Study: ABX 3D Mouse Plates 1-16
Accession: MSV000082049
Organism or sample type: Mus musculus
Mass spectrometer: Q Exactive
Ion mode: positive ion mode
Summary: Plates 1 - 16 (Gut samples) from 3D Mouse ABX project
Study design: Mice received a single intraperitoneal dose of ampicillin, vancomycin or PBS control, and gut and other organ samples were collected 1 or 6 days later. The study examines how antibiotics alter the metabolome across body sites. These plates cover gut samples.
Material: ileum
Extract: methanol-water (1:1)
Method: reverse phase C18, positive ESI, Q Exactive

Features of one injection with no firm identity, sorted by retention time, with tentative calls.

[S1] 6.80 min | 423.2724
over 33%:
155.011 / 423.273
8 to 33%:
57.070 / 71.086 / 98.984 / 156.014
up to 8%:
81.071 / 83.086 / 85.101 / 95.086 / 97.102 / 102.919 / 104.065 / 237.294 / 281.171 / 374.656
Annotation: By mass alone: 97.102 C7H13+, 95.086 C7H11+, 85.101 C6H13+, 83.086 C6H11+, 81.071 C6H9+, 71.086 C5H11+, 57.070 C4H9+. Tentative formulas, best first: C22H40NaO6+ (score 0.20, explains 75%).

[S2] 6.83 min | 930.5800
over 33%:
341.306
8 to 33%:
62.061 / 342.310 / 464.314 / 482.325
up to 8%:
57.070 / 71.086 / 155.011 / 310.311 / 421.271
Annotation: By mass alone: 62.061 C2H8NO+, 57.070 C4H9+.

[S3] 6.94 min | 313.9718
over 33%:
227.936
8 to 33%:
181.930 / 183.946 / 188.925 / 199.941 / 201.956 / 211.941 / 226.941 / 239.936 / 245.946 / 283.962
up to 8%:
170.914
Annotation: Reads as inorganic or metal-containing ion.
